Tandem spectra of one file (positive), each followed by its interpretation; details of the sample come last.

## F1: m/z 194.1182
- 77.040,3
- 91.057,3
- 103.054,3
- 105.068,3
- 107.049,95 C7H7O+ (loss of C4H9NO)
- 117.057,5
- 131.084,3
- 135.044,100 C8H7O2+ (loss of C3H9N)
- 136.049,20
- 137.051,5
- 141.045,4
- 148.924,4
- 163.072,4
- 167.121,5
- 177.128,4
- 179.086,7
- 194.119,11 C11H16NO2+ (precursor)
Which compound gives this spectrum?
Composition C11H16NO2+; not identified further. This scan alone may not settle the call. Confidence 0.97. Eluted at 2.2 min.

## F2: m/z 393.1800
- 84.045,8 C4H6NO+
- 84.081,27 C5H10N+
- 86.061,50 C4H8NO+
- 95.062,13
- 102.056,15 C4H8NO2+
- 110.072,32
- 120.081,33 C8H10N+
- 121.084,10
- 124.049,7
- 127.083,15
- 129.103,27 C6H13N2O+
- 130.085,8
- 130.107,7
- 136.075,17
- 139.087,9 C7H11N2O+
- 143.086,9 C11H11+
- 171.076,9
- 177.102,30 C8H14N2NaO+
- 178.100,8
- 181.101,7
- 189.087,100 C7H13N2O4+
- 190.089,10
- 198.110,9
- 199.109,10 C9H15N2O3+
- 208.112,10 C13H15NNa+
- 215.111,8
- 230.136,8
- 249.099,7
- 249.136,7
- 251.147,7
- 267.152,9 C17H19N2O+
- 268.127,8
- 302.172,7
- 309.178,10
- 337.701,7
- 379.219,7
Annotation?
Ion formula probably C21H26N2NaO4+. This scan alone may not settle the call. Confidence 0.69. Eluted at 2.2 min.

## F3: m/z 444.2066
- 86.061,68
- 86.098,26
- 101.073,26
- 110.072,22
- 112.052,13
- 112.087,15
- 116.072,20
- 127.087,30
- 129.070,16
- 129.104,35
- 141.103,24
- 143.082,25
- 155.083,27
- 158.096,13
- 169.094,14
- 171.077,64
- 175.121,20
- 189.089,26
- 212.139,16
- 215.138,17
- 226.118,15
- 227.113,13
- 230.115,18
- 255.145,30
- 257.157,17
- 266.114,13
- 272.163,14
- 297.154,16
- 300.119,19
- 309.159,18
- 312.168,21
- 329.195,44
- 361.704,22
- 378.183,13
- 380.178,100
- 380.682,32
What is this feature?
Losses from the precursor: C5H8O4 to 312.168. Small ions: 171.077 C7H11N2O3+, 143.082 C6H11N2O2+, 141.103 C7H13N2O+, 86.098 C5H12N+, 86.061 C4H8NO+. Possible markers: 86.098 (leucine or isoleucine immonium). Eluted at 2.2 min.

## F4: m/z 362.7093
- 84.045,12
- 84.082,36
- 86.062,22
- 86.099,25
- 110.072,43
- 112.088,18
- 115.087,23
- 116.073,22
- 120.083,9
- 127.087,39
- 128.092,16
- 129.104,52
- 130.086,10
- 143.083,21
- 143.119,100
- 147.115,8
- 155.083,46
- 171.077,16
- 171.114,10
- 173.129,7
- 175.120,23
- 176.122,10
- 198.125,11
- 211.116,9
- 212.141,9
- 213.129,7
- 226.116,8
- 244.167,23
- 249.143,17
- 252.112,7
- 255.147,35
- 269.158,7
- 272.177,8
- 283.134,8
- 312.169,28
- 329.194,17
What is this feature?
Small ions: 143.119 C7H15N2O+, 129.104 C6H13N2O+, 115.087 C5H11N2O+, 84.082 C5H10N+, 84.045 C4H6NO+. Possible markers: 84.082 (lysine or pipecolate immonium). Eluted at 2.3 min.

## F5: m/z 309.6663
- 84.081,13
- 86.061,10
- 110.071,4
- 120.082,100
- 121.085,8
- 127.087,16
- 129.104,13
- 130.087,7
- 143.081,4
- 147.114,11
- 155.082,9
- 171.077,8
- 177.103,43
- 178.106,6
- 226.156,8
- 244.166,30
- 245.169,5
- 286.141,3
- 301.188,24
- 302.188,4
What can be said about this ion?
Small ions: 86.061 C4H8NO+, 84.081 C5H10N+. Eluted at 2.3 min.

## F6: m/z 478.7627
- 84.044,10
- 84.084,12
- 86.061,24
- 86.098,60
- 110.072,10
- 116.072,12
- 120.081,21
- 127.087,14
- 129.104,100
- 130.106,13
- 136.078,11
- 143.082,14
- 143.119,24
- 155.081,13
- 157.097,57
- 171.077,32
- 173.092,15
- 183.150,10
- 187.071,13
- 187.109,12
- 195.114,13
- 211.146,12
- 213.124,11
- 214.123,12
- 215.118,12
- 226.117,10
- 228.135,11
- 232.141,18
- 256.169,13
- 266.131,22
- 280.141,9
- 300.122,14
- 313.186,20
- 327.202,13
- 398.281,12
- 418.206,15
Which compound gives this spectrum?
Small ions: 143.119 C7H15N2O+, 143.082 C6H11N2O2+, 129.104 C6H13N2O+, 120.081 C8H10N+, 86.098 C5H12N+, 86.061 C4H8NO+, 84.044 C4H6NO+. Possible markers: 120.081 (phenylalanine immonium), 86.098 (leucine or isoleucine immonium). Eluted at 2.4 min.

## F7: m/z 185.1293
- 82.033,6
- 83.015,7
- 83.062,9
- 84.083,9
- 85.939,5
- 85.994,5
- 86.037,6
- 86.098,100 C5H12N+ (loss of C4H5NO2)
- 90.946,6
- 95.083,4
- 97.054,4
- 97.969,17
- 112.112,23 C7H14N+ (loss of C2H3NO2)
- 112.954,6
- 113.032,4
- 113.967,12
- 114.095,19
- 114.946,4
- 115.055,12
- 116.971,5
- 116.987,5
- 118.943,5
- 120.949,6
- 121.052,5
- 128.955,9
- 129.065,7
- 137.069,5
- 138.092,3
- 139.088,13 C7H11N2O+ (loss of C2H6O)
- 140.105,6
- 158.033,5
- 170.012,5
- 170.056,6
- 185.131,16 C9H17N2O2+ (precursor)
What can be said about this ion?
Ion formula probably C9H17N2O2+. Confidence 0.71. Eluted at 2.5 min.

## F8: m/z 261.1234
- 86.061,13 C4H8NO+
- 91.056,6
- 103.055,5 C8H7+
- 120.082,100 C8H10N+
- 121.083,7
- 136.076,4 C8H10NO+
- 160.113,11 C11H14N+
- 170.071,21
- 170.096,11
- 171.078,4
- 187.125,16 C12H15N2+ (loss of C2H2O3)
- 188.129,5
- 215.118,11 C13H15N2O+ (loss of CH2O2)
- 261.123,6 C14H17N2O3+ (precursor)
Annotation?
[M+H]+ of C14H16N2O3; best candidate, uncertain: cyclo(Phe-4-Hyp), O=C1C(Cc2ccccc2)N=C(O)C2CC(O)CN12. Class: Carboxylic acids and derivatives. Confidence 0.54. Eluted at 2.5 min.
Ranked candidates for C14H16N2O3 [M+H]+: cyclo(Phe-4-Hyp), O=C1C(Cc2ccccc2)N=C(O)C2CC(O)CN12: 54% | cyclo(-L-Phe-D-6-Hyp), O=C1C(Cc2ccccc2)N=C(O)C2(O)CCCN12: 12% | 3S-hydroxylcyclo(S-Pro-S-Phe), O=C1NC(Cc2ccccc2)C(=O)N2C(O)CCC12: 7% | O=C1NC(Cc2ccccc2)C(=O)N2CCC(O)C12: 4% | something else: 23%

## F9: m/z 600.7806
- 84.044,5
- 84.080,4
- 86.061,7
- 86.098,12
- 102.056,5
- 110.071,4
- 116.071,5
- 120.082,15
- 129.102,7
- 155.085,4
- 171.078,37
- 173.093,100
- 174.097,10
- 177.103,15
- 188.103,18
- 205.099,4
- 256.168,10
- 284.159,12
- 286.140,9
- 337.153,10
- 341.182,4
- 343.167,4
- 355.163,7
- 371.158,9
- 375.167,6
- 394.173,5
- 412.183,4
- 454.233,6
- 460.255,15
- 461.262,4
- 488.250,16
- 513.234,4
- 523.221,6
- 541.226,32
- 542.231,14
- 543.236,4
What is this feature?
Small ions: 173.093 C7H13N2O3+, 120.082 C8H10N+, 86.098 C5H12N+, 86.061 C4H8NO+, 84.044 C4H6NO+. Eluted at 2.5 min.

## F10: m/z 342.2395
- 84.045,6 C4H6NO+
- 84.081,3
- 86.097,53 C5H12N+
- 110.067,3
- 113.092,3
- 129.103,5 C6H13N2O+
- 132.105,4
- 137.061,12 C8H9O2+
- 141.053,3
- 155.081,12
- 169.109,7
- 172.114,4 C12H14N+
- 180.052,3
- 181.100,4
- 183.110,3
- 183.151,100 C10H19N2O+
- 184.153,6
- 196.170,3
- 199.181,10 C11H23N2O+
- 211.146,4 C11H19N2O2+
- 214.129,10
- 229.152,3
- 231.081,3
- 245.192,5
- 272.069,3
- 291.097,4
- 323.134,4
What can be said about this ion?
Ion C17H32N3O4+, likely [M+H]+ of C17H31N3O4; structure open. Class: Carboxylic acids and derivatives. Confidence 0.82. Eluted at 2.6 min.
Ranked candidates for C17H31N3O4 [M+H]+: Pro-Ile-Ile, CCC(C)C(NC(=O)C(NC(=O)C1CCCN1)C(C)CC)C(=O)O: 37% | Pro-Leu-Ile, CCC(C)C(NC(=O)C(CC(C)C)NC(=O)C1CCCN1)C(=O)O: 9% | something else: 54%

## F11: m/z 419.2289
- 84.048,91
- 84.081,28 C5H10N+
- 86.099,62
- 102.056,22 C4H8NO2+
- 110.074,16
- 120.081,49 C8H10N+
- 127.088,72 C6H11N2O+
- 129.074,16
- 129.103,54 C6H13N2O+
- 131.086,24 C10H11+
- 136.075,46
- 137.110,19
- 155.082,78 C7H11N2O2+
- 155.122,20
- 157.097,19 C7H13N2O2+
- 175.118,18
- 181.043,16
- 200.106,17
- 209.147,15
- 211.146,27 C11H19N2O2+
- 217.127,22
- 247.118,15
- 257.126,20 C10H17N4O4+
- 258.157,53
- 263.139,100 C14H19N2O3+
- 264.141,17
- 286.148,44 C20H18N2+•
- 287.154,15 C20H19N2+
- 311.145,21
- 320.168,44
- 324.137,22 C18H18N3O3+ (loss of C3H13NO2)
- 332.220,15
- 352.151,19
- 366.155,18
- 381.167,16
- 400.236,18
Best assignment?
Ion formula probably C21H31N4O5+. Confidence 0.54. Eluted at 2.6 min.

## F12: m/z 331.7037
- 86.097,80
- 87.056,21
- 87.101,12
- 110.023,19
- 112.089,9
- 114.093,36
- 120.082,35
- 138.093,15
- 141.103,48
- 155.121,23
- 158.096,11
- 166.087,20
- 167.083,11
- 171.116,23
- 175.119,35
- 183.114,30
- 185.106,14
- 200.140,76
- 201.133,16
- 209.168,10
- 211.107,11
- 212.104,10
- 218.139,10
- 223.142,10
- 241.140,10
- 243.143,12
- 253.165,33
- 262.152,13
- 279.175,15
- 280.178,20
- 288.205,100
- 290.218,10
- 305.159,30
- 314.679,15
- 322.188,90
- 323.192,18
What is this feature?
Losses from the precursor: NH3 to 314.679. Small ions: 120.082 C8H10N+, 87.056 C3H7N2O+, 86.097 C5H12N+. Possible markers: 120.082 (phenylalanine immonium), 86.097 (leucine or isoleucine immonium). Eluted at 2.6 min.

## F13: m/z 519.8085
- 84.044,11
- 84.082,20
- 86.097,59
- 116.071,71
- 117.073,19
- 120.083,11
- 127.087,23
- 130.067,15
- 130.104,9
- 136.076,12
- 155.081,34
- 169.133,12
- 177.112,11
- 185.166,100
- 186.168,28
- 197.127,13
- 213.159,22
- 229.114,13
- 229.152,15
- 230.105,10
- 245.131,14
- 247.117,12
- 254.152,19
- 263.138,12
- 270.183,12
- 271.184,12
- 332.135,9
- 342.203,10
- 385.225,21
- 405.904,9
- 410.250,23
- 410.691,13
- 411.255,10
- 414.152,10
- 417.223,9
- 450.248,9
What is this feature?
Small ions: 116.071 C5H10NO2+, 86.097 C5H12N+. Possible markers: 86.097 (leucine or isoleucine immonium). Eluted at 2.6 min.

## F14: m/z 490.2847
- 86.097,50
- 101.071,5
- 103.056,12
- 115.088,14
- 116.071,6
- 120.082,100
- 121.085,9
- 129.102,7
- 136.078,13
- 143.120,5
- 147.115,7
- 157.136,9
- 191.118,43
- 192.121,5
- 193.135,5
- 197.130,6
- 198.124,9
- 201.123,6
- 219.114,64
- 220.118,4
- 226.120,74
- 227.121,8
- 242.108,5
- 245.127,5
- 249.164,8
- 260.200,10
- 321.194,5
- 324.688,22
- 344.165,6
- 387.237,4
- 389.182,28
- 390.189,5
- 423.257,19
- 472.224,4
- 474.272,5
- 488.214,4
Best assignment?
Small ions: 120.082 C8H10N+, 116.071 C5H10NO2+, 103.056 C8H7+, 86.097 C5H12N+. Possible markers: 120.082 (phenylalanine immonium), 86.097 (leucine or isoleucine immonium). Eluted at 2.7 min.

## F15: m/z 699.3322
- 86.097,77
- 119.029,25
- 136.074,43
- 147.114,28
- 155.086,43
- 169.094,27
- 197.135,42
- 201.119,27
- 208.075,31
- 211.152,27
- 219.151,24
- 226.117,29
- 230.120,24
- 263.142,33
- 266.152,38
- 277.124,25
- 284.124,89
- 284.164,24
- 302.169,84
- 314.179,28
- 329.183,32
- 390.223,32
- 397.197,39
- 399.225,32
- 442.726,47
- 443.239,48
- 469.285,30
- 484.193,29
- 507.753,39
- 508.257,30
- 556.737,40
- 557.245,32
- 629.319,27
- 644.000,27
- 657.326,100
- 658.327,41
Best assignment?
Losses from the precursor: C2H2O to 657.326. Small ions: 155.086 C12H11+, 86.097 C5H12N+. Possible markers: 86.097 (leucine or isoleucine immonium). Eluted at 2.7 min.

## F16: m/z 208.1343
- 79.056,8 C6H7+
- 84.083,6
- 86.097,44 C5H12N+
- 93.065,5
- 95.052,7
- 95.070,6
- 96.082,4
- 98.061,75 C5H8NO+
- 99.091,5
- 103.057,24
- 114.092,47 C6H12NO+ (loss of C6H6O)
- 117.992,7
- 120.045,5 C7H6NO+ (loss of C5H12O)
- 120.083,100
- 120.965,4
- 121.088,14
- 122.095,5
- 124.114,4
- 127.087,5
- 138.057,5
- 138.129,81 C9H16N+ (loss of C3H2O2)
- 139.094,8
- 151.059,7
- 151.084,7
- 153.067,7
- 154.077,42
- 155.154,18
- 163.073,5
- 163.130,6
- 166.129,5
- 167.155,10
- 181.136,5
- 183.151,31
- 184.013,6
- 184.958,5
- 185.071,6
Annotation?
Composition C12H18NO2+; not identified further. This scan alone may not settle the call. Confidence 0.96. Eluted at 2.7 min.

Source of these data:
Sample origin: Fusobacterium ulcerans
MS platform: maXis
Sample: extract: methanol; medium: fecal culture medium with bile salts; material: bacterial culture; method: polar C18 reverse phase, positive ESI, maXis Q-ToF; strain: Fusobacterium ulcerans, 12_1B; time: 72 h anaerobic incubation
Study: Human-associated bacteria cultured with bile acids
